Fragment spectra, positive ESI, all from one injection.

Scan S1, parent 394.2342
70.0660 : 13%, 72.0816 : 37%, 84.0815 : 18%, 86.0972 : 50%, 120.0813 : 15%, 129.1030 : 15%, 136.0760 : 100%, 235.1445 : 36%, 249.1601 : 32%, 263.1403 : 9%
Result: Likely formula C20H31N3O5 ([M+H]+, ion C20H32N3O5+). RT = 153 s.
Peak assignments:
70.0660 C4H8N+
72.0816 C4H10N+
84.0815 C5H10N+
86.0972 C5H12N+
120.0813 C8H10N+
129.1030 C6H13N2O+
136.0760 C8H10NO+
235.1445 C13H19N2O2+
249.1601 C14H21N2O2+
263.1403 C14H19N2O3+
Chance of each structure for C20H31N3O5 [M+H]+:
Tyr-Val-Leu, CC(C)CC(NC(=O)C(NC(=O)C(N)Cc1ccc(O)cc1)C(C)C)C(=O)O (0.07)
Val-Tyr-Ile, CCC(C)C(NC(=O)C(Cc1ccc(O)cc1)NC(=O)C(N)C(C)C)C(=O)O (0.03)
not listed (0.90)

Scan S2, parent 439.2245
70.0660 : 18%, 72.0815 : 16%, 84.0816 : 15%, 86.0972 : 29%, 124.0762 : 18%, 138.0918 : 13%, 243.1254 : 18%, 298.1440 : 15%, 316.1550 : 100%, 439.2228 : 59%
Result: Tentative composition C25H31N2O5+. RT = 151 s.
Peak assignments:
70.0660 C4H8N+
72.0815 C4H10N+
84.0816 C5H10N+
86.0972 C5H12N+
124.0762 C7H10NO+
138.0918 C8H12NO+
243.1254 C15H17NO2+•
298.1440 C18H20NO3+
316.1550 C18H22NO4+
439.2228 C25H31N2O5+ precursor

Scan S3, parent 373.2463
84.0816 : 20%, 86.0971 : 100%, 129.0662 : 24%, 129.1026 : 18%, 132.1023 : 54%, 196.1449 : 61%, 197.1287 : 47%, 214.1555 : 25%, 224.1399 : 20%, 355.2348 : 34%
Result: Tentatively Gln-Leu-Ile, CCC(C)C(NC(=O)C(CC(C)C)NC(=O)C(N)CCC(N)=O)C(=O)O or a related isomer (C17H32N4O5, [M+H]+). RT = 142 s.
Peak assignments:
84.0816 C5H10N+
86.0971 C5H12N+
129.0662 C5H9N2O2+
129.1026 C6H13N2O+
132.1023 C6H14NO2+
196.1449 C10H18N3O+
197.1287 C10H17N2O2+
214.1555 C10H20N3O2+
224.1399 C11H18N3O2+
355.2348 C17H31N4O4+ loss of H2O
Chance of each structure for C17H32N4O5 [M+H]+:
Gln-Ile-Leu, CCC(C)C(NC(=O)C(N)CCC(N)=O)C(=O)NC(CC(C)C)C(=O)O (0.08)
Gln-Leu-Ile, CCC(C)C(NC(=O)C(CC(C)C)NC(=O)C(N)CCC(N)=O)C(=O)O (0.05)
Gln-Leu-Leu, CC(C)CC(NC(=O)C(CC(C)C)NC(=O)C(N)CCC(N)=O)C(=O)O (0.05)
not listed (0.82)

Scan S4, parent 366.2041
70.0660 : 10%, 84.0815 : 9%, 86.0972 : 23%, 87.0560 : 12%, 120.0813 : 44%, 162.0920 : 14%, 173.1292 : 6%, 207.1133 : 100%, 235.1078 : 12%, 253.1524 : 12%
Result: Likely formula C18H27N3O5 ([M+H]+, ion C18H28N3O5+). Likely class: Polypeptides. RT = 162 s.
Peak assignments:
70.0660 C4H8N+
84.0815 C5H10N+
86.0972 C5H12N+
87.0560 C3H7N2O+
120.0813 C8H10N+
162.0920 C10H12NO+
173.1292 C8H17N2O2+
207.1133 C11H15N2O2+
235.1078 C12H15N2O3+
Chance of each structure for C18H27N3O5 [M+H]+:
Ser-Phe-Leu, CC(C)CC(NC(=O)C(Cc1ccccc1)NC(=O)C(N)CO)C(=O)O (0.20)
Ser-Phe-Ile, CCC(C)C(NC(=O)C(Cc1ccccc1)NC(=O)C(N)CO)C(=O)O (0.14)
not listed (0.66)

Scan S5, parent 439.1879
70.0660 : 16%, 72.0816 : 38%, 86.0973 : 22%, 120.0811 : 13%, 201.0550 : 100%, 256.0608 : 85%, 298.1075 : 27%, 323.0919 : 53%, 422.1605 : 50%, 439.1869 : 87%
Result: Likely formula C24H26N2O6 ([M+H]+, ion C24H27N2O6+). RT = 163 s.
Peak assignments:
70.0660 C4H8N+
72.0816 C4H10N+
86.0973 C5H12N+
120.0811 C8H10N+
201.0550 C12H9O3+
256.0608 C14H10NO4+
298.1075 C17H16NO4+
323.0919 C19H15O5+
422.1605 C24H24NO6+ loss of NH3
439.1869 C24H27N2O6+ precursor

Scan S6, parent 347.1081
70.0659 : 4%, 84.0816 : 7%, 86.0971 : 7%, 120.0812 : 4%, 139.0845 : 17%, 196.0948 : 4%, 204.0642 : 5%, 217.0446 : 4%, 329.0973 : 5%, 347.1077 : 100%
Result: Losses from the precursor: H2O to 329.0973. Small ions: 120.0812 C8H10N+, 86.0971 C5H12N+, 84.0816 C5H10N+, 70.0659 C4H8N+. Often a marker: 120.0812 (phenylalanine immonium), 86.0971 (leucine or isoleucine immonium), 84.0816 (lysine or pipecolate immonium); isomers are possible. No confident formula. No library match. RT = 165 s

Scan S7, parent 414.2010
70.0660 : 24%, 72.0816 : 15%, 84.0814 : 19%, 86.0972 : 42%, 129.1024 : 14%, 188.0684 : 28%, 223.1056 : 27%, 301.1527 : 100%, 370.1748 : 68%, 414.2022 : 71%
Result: Tentative composition C20H29N3NaO5+. Another ion of the same compound would help confirm this. RT = 157 s.
Peak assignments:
70.0660 C4H8N+
72.0816 C4H10N+
84.0814 C5H10N+
86.0972 C5H12N+
129.1024 C6H13N2O+
188.0684 C9H11NNaO2+
223.1056 C9H16N2NaO3+
301.1527 C15H22N2NaO3+
370.1748 C18H25N3NaO4+ loss of C2H4O
414.2022 C20H29N3NaO5+ precursor

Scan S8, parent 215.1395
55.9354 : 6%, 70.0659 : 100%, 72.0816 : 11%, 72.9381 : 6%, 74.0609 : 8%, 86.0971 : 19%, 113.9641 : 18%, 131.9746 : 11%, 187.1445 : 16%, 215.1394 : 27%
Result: Likely formula C10H18N2O3 ([M+H]+, ion C10H19N2O3+). RT = 146 s.
Peak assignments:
70.0659 C4H8N+
72.0816 C4H10N+
74.0609 C3H8NO+
86.0971 C5H12N+
187.1445 C9H19N2O2+ loss of CO
215.1394 C10H19N2O3+ precursor

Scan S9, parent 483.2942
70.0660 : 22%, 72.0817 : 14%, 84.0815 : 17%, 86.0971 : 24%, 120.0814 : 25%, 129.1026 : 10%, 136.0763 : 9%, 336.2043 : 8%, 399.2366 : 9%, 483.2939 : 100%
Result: Small ions: 136.0763 C8H10NO+, 129.1026 C6H13N2O+, 120.0814 C8H10N+, 86.0971 C5H12N+, 84.0815 C5H10N+, 70.0660 C4H8N+. Often a marker: 136.0763 (tyrosine immonium), 120.0814 (phenylalanine immonium), 86.0971 (leucine or isoleucine immonium); isomers are possible. No confident formula. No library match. RT = 150 s

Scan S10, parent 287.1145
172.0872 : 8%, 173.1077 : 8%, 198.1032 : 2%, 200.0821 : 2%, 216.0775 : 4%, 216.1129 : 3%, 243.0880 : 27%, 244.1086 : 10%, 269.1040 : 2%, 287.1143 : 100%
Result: Likely 10-(2-hydroxyethyl)-7,8-dimethylbenzo[g]pteridine-2,4-dione, Cc1cc2nc3c(=O)[nH]c(=O)nc-3n(CCO)c2cc1C (C14H14N4O3, [M+H]+). Likely class: Pteridines and derivatives. RT = 151 s.
Peak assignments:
172.0872 C10H10N3+
173.1077 C11H13N2+
198.1032 C12H12N3+ loss of C2H3NO3
200.0821 C11H10N3O+ loss of C3H5NO2
216.0775 C11H10N3O2+ loss of C3H5NO
216.1129 C12H14N3O+ loss of C2HNO2
243.0880 C12H11N4O2+ loss of C2H4O
244.1086 C13H14N3O2+ loss of HNCO
269.1040 C14H13N4O2+ loss of H2O
287.1143 C14H15N4O3+ precursor
Chance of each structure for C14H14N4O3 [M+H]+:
10-(2-hydroxyethyl)-7,8-dimethylbenzo[g]pteridine-2,4-dione, Cc1cc2nc3c(=O)[nH]c(=O)nc-3n(CCO)c2cc1C (0.75)
not listed (0.25)

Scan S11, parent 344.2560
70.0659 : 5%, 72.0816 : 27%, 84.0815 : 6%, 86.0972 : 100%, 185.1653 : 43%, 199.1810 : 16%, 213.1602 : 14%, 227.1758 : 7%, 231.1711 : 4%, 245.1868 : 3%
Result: Tentatively Val-Leu-Ile, CCC(C)C(NC(=O)C(CC(C)C)NC(=O)C(N)C(C)C)C(=O)O or a related isomer (C17H33N3O4, [M+H]+). Likely class: Polypeptides. RT = 155 s.
Peak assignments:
70.0659 C4H8N+
72.0816 C4H10N+
84.0815 C5H10N+
86.0972 C5H12N+
185.1653 C10H21N2O+
199.1810 C11H23N2O+
213.1602 C11H21N2O2+
227.1758 C12H23N2O2+

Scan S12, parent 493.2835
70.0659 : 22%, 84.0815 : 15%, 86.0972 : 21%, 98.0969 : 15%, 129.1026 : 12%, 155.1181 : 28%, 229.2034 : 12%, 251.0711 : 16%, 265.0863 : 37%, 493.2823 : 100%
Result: Tentative composition C28H37N4O4+. RT = 147 s.
Peak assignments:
70.0659 C4H8N+
84.0815 C5H10N+
86.0972 C5H12N+
98.0969 C6H12N+
129.1026 C6H13N2O+
155.1181 C8H15N2O+
229.2034 C11H25N4O+
251.0711 C16H11O3+
265.0863 C17H13O3+
493.2823 C28H37N4O4+ precursor
Chance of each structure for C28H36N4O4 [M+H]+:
O=C1C2c3cc(ccc3OC2c2ccc(O)cc2)C2CC(O)=NCCCN1CCCCNCCCN2 (0.21)
not listed (0.79)

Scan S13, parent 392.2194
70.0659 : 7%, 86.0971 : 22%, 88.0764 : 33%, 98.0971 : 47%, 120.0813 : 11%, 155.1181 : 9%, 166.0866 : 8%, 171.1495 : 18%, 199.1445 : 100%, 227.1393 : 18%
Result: Tentative composition C20H30N3O5+. RT = 156 s.
Peak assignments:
70.0659 C4H8N+
86.0971 C5H12N+
88.0764 C4H10NO+
98.0971 C6H12N+
120.0813 C8H10N+
155.1181 C8H15N2O+
166.0866 C9H12NO2+
171.1495 C9H19N2O+
199.1445 C10H19N2O2+
227.1393 C11H19N2O3+

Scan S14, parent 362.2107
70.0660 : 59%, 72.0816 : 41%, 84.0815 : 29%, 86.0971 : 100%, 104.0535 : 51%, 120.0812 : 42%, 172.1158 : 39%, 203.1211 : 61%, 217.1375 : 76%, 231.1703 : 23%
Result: Likely formula C16H31N3O4S ([M+H]+, ion C16H32N3O4S+). RT = 153 s.
Peak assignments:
70.0660 C4H8N+
72.0816 C4H10N+
84.0815 C5H10N+
86.0971 C5H12N+
104.0535 C4H10NS+
120.0812 C8H10N+
172.1158 C9H18NS+
203.1211 C9H19N2OS+
217.1375 C10H21N2OS+
231.1703 C11H23N2O3+
Chance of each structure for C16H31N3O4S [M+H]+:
Met-Ile-Val, CCC(C)C(NC(=O)C(N)CCSC)C(=O)NC(C(=O)O)C(C)C (0.11)
Met-Leu-Val, CSCCC(N)C(=O)NC(CC(C)C)C(=O)NC(C(=O)O)C(C)C (0.09)
not listed (0.80)

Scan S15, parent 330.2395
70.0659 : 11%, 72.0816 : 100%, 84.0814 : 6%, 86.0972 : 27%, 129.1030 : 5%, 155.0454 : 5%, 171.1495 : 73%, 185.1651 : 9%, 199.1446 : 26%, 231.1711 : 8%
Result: Likely formula C16H31N3O4 ([M+H]+, ion C16H32N3O4+). RT = 142 s.
Peak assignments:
70.0659 C4H8N+
72.0816 C4H10N+
84.0814 C5H10N+
86.0972 C5H12N+
129.1030 C6H13N2O+
155.0454 C6H7N2O3+
171.1495 C9H19N2O+
185.1651 C10H21N2O+
199.1446 C10H19N2O2+
231.1711 C11H23N2O3+ loss of C5H9NO
Chance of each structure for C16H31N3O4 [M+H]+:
Val-Val-Leu, CC(C)CC(NC(=O)C(NC(=O)C(N)C(C)C)C(C)C)C(=O)O (0.29)
Val-Val-Ile, CCC(C)C(NC(=O)C(NC(=O)C(N)C(C)C)C(C)C)C(=O)O (0.18)
not listed (0.53)

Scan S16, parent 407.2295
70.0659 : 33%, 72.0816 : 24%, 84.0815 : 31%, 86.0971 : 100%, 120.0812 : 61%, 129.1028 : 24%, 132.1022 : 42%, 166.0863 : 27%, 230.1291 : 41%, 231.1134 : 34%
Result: Tentatively Gln-Leu-Phe, CC(C)CC(NC(=O)C(N)CCC(N)=O)C(=O)NC(Cc1ccccc1)C(=O)O or a related isomer (C20H30N4O5, [M+H]+). Likely class: Polypeptides. RT = 154 s.
Peak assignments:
70.0659 C4H8N+
72.0816 C4H10N+
84.0815 C5H10N+
86.0971 C5H12N+
120.0812 C8H10N+
129.1028 C6H13N2O+
132.1022 C6H14NO2+
166.0863 C9H12NO2+
230.1291 C13H16N3O+
231.1134 C13H15N2O2+
Chance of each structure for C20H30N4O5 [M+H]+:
Gln-Leu-Phe, CC(C)CC(NC(=O)C(N)CCC(N)=O)C(=O)NC(Cc1ccccc1)C(=O)O (0.21)
Gln-Ile-Phe, CCC(C)C(NC(=O)C(N)CCC(N)=O)C(=O)NC(Cc1ccccc1)C(=O)O (0.07)
not listed (0.72)

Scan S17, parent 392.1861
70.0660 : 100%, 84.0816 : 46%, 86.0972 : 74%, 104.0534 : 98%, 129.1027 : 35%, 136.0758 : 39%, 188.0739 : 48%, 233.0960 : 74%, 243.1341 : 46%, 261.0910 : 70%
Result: Tentatively Met-Glu-Leu, CSCCC(N)C(=O)NC(CCC(=O)O)C(=O)NC(CC(C)C)C(=O)O or a related isomer (C16H29N3O6S, [M+H]+). RT = 146 s.
Peak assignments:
70.0660 C4H8N+
84.0816 C5H10N+
86.0972 C5H12N+
104.0534 C4H10NS+
129.1027 C6H13N2O+
136.0758 C8H10NO+
188.0739 C8H14NO2S+
233.0960 C9H17N2O3S+
243.1341 C11H19N2O4+
261.0910 C10H17N2O4S+
Chance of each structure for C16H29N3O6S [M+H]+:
Met-Glu-Leu, CSCCC(N)C(=O)NC(CCC(=O)O)C(=O)NC(CC(C)C)C(=O)O (0.08)
Met-Glu-Ile, CCC(C)C(NC(=O)C(CCC(=O)O)NC(=O)C(N)CCSC)C(=O)O (0.06)
not listed (0.86)

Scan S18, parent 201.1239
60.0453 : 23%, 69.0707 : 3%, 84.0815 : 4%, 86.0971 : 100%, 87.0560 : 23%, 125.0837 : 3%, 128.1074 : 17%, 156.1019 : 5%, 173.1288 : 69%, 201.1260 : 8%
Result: Likely formula C9H16N2O3 ([M+H]+, ion C9H17N2O3+). Likely class: Carboxylic acids and derivatives. RT = 149 s.
Peak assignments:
60.0453 C2H6NO+
86.0971 C5H12N+
87.0560 C3H7N2O+
128.1074 C7H14NO+ loss of C2H3NO2
156.1019 C8H14NO2+ loss of CH3NO
173.1288 C8H17N2O2+ loss of CO
201.1260 C9H17N2O3+ precursor
Chance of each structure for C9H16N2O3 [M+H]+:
Cyclo-(Ile-Ser), CCC(C)C1NC(=O)C(CO)NC1=O (0.27)
CC(C)CC1N=C(O)C(CO)N=C1O (0.19)
not listed (0.54)

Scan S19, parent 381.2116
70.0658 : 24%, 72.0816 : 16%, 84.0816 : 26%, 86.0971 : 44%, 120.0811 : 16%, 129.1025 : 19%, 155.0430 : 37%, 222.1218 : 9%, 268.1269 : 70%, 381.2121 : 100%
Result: Tentative composition C16H30N4NaO5+. RT = 147 s.
Peak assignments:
70.0658 C4H8N+
72.0816 C4H10N+
84.0816 C5H10N+
86.0971 C5H12N+
120.0811 C8H10N+
129.1025 C6H13N2O+
155.0430 C4H8N2NaO3+
222.1218 C9H17N3NaO2+
268.1269 C10H19N3NaO4+
381.2121 C16H30N4NaO5+ precursor

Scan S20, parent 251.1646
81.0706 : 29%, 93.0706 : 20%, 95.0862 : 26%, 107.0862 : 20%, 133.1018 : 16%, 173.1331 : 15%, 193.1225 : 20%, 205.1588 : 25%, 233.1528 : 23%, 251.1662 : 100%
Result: Losses from the precursor: CH2O2 to 205.1588. Small ions: 173.1331 C13H17+, 133.1018 C10H13+, 107.0862 C8H11+, 95.0862 C7H11+, 93.0706 C7H9+, 81.0706 C6H9+. No confident formula. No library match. RT = 155 s

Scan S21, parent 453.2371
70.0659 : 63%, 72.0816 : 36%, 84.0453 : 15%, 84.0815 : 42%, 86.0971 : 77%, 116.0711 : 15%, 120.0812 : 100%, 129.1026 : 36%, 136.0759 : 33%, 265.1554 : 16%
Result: Likely formula C21H32N4O7 ([M+H]+, ion C21H33N4O7+). Likely class: Polypeptides. RT = 144 s.
Peak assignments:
70.0659 C4H8N+
72.0816 C4H10N+
84.0453 C4H6NO+
84.0815 C5H10N+
86.0971 C5H12N+
116.0711 C5H10NO2+
120.0812 C8H10N+
129.1026 C6H13N2O+
136.0759 C8H10NO+
265.1554 C14H21N2O3+
Chance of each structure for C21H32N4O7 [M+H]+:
CC(C)C(NC(=O)C(Cc1ccccc1)NC(=O)C(CO)NC(=O)C(N)C(C)O)C(=O)O (in silico) (0.17)
not listed (0.83)

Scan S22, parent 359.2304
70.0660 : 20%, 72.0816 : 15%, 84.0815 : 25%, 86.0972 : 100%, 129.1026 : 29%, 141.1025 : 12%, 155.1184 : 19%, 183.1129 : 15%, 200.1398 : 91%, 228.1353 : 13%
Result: Tentatively Asn-Ile-Leu, CCC(C)C(NC(=O)C(N)CC(N)=O)C(=O)NC(CC(C)C)C(=O)O or a related isomer (C16H30N4O5, [M+H]+). Likely class: Polypeptides. RT = 143 s.
Peak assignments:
70.0660 C4H8N+
72.0816 C4H10N+
84.0815 C5H10N+
86.0972 C5H12N+
129.1026 C6H13N2O+
141.1025 C7H13N2O+
155.1184 C8H15N2O+
183.1129 C9H15N2O2+
200.1398 C9H18N3O2+
228.1353 C10H18N3O3+

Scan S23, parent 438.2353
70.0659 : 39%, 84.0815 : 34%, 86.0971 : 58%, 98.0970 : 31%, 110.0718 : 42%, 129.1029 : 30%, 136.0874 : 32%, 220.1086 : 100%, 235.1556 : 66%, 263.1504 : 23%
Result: Tentative composition C20H32N5O6+. Another ion of the same compound would help confirm this. RT = 149 s.
Peak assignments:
70.0659 C4H8N+
84.0815 C5H10N+
86.0971 C5H12N+
98.0970 C6H12N+
110.0718 C5H8N3+
129.1029 C6H13N2O+
136.0874 C7H10N3+
220.1086 C11H14N3O2+
235.1556 C12H19N4O+

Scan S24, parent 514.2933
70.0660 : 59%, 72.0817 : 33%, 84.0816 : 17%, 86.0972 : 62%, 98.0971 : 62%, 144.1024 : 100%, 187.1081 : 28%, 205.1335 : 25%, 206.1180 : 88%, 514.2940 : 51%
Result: Small ions: 144.1024 C7H14NO2+, 98.0971 C6H12N+, 86.0972 C5H12N+, 84.0816 C5H10N+, 70.0660 C4H8N+. Often a marker: 86.0972 (leucine or isoleucine immonium), 84.0816 (lysine or pipecolate immonium), 70.0660 (proline immonium); isomers are possible. Candidate ion formulas, none certain: C28H40N3O6+ (88% of fragment height). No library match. RT = 161 s

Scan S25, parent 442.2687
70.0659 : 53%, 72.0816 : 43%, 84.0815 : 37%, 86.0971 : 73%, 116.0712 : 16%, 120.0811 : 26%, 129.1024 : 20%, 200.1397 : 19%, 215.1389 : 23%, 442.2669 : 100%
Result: Tentative composition C20H36N5O6+. Another ion of the same compound would help confirm this. RT = 148 s.
Peak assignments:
70.0659 C4H8N+
72.0816 C4H10N+
84.0815 C5H10N+
86.0971 C5H12N+
116.0712 C5H10NO2+
120.0811 C8H10N+
129.1024 C6H13N2O+
200.1397 C9H18N3O2+
215.1389 C10H19N2O3+
442.2669 C20H36N5O6+ precursor

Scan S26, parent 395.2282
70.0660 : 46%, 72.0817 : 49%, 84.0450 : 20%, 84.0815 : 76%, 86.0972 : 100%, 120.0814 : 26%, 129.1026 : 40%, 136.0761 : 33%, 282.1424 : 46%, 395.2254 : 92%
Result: Small ions: 136.0761 C8H10NO+, 129.1026 C6H13N2O+, 120.0814 C8H10N+, 86.0972 C5H12N+, 84.0815 C5H10N+, 84.0450 C4H6NO+, 70.0660 C4H8N+. Often a marker: 136.0761 (tyrosine immonium), 120.0814 (phenylalanine immonium), 86.0972 (leucine or isoleucine immonium); isomers are possible. No confident formula. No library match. RT = 146 s

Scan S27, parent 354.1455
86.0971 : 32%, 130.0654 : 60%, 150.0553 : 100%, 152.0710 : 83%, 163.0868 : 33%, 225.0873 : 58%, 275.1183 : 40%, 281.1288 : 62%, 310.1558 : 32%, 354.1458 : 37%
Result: [M+H]+ of C19H19N3O4; best candidate, uncertain: Cc1ncc(CO)c(C2NC(C(=O)O)Cc3c2[nH]c2ccccc32)c1O. RT = 142 s.
Peak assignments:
86.0971 C5H12N+
130.0654 C9H8N+
150.0553 C8H8NO2+
152.0710 C8H10NO2+
163.0868 C9H11N2O+
225.0873 C10H13N2O4+
275.1183 C18H15N2O+ loss of CH5NO3
281.1288 C17H17N2O2+ loss of C2H3NO2
310.1558 C18H20N3O2+ loss of CO2
354.1458 C19H20N3O4+ precursor
Chance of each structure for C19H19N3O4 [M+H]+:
Cc1ncc(CO)c(C2NC(C(=O)O)Cc3c2[nH]c2ccccc32)c1O (0.52)
not listed (0.48)

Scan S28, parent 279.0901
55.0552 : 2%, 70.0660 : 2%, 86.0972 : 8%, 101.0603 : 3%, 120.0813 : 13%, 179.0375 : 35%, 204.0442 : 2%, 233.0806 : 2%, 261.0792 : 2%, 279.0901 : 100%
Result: Candidate ion formulas, none certain: C14H16ClN2O2+ (71% of fragment height). If right, neutral C14H15ClN2O2, [M+H]+. Assuming C14H16ClN2O2+: main product ions: 261.0792 C14H14ClN2O+, 179.0375 C9H8ClN2+, 120.0813 C8H10N+, 101.0603 C5H9O2+, 86.0972 C5H12N+, 70.0660 C4H8N+, 55.0552 C4H7+. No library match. RT = 157 s

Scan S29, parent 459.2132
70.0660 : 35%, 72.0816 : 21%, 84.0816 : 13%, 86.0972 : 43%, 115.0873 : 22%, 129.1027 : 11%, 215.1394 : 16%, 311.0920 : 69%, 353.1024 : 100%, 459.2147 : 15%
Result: Small ions: 129.1027 C6H13N2O+, 115.0873 C5H11N2O+, 86.0972 C5H12N+, 84.0816 C5H10N+, 72.0816 C4H10N+, 70.0660 C4H8N+. Often a marker: 86.0972 (leucine or isoleucine immonium), 70.0660 (proline immonium); isomers are possible. Candidate ion formulas, none certain: C24H31N2O7+ (81% of fragment height). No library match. RT = 162 s

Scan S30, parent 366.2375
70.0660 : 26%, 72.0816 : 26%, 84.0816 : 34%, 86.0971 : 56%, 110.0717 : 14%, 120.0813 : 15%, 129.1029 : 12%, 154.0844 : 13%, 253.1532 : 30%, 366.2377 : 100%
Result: Likely formula C17H33N3O4 ([M+Na]+, ion C17H33N3NaO4+). RT = 155 s.
Peak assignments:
70.0660 C4H8N+
72.0816 C4H10N+
84.0816 C5H10N+
86.0971 C5H12N+
110.0717 C5H8N3+
120.0813 C8H10N+
129.1029 C6H13N2O+
154.0844 C6H13NNaO2+
253.1532 C11H22N2NaO3+
366.2377 C17H33N3NaO4+ precursor

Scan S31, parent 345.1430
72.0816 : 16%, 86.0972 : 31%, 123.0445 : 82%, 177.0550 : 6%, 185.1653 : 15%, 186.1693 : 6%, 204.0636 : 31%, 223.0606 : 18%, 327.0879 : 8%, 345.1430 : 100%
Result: Small ions: 123.0445 C7H7O2+, 86.0972 C5H12N+, 72.0816 C4H10N+. Often a marker: 86.0972 (leucine or isoleucine immonium); isomers are possible. Candidate ion formulas, none certain: C16H22N2NaO5+ (82% of fragment height). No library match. RT = 159 s

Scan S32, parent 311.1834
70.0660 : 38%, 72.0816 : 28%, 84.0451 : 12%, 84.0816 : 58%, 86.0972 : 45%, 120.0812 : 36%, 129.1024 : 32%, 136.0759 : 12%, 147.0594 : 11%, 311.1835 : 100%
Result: Small ions: 136.0759 C8H10NO+, 129.1024 C6H13N2O+, 120.0812 C8H10N+, 86.0972 C5H12N+, 84.0816 C5H10N+, 84.0451 C4H6NO+, 72.0816 C4H10N+, 70.0660 C4H8N+. Often a marker: 136.0759 (tyrosine immonium), 120.0812 (phenylalanine immonium), 86.0972 (leucine or isoleucine immonium); isomers are possible. Candidate ion formulas, none certain: C13H23N6O3+ (75% of fragment height). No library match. RT = 148 s

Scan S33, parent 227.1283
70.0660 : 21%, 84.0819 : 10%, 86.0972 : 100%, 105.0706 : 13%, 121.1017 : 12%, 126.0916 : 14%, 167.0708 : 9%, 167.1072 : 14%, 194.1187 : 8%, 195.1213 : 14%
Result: Losses from the precursor: C2H4O2 to 167.1072. Small ions: 121.1017 C9H13+, 105.0706 C8H9+, 86.0972 C5H12N+. Often a marker: 86.0972 (leucine or isoleucine immonium); isomers are possible. No confident formula. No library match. RT = 152 s

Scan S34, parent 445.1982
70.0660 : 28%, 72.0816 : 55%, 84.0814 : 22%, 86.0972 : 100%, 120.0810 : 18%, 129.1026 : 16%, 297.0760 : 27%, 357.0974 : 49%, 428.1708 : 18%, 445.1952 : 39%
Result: Candidate ion formulas, none certain: C23H29N2O7+ (94% of fragment height). If right, neutral C23H28N2O7, [M+H]+. Assuming C23H29N2O7+: main product ions: 428.1708 C23H26NO7+, 357.0974 C19H17O7+, 297.0760 C17H13O5+, 129.1026 C6H13N2O+, 120.0810 C8H10N+, 86.0972 C5H12N+, 84.0814 C5H10N+, 72.0816 C4H10N+, 70.0660 C4H8N+. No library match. RT = 156 s

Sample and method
Organism or sample type: Homo sapiens
Acquired on: Q Exactive
Time: visit T2
Extract: methanol-water (1:1)
Material: feces
Method: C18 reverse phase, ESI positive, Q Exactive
Clinical group: rheumatoid arthritis
Treatment: anti-inflammatory diet
Study: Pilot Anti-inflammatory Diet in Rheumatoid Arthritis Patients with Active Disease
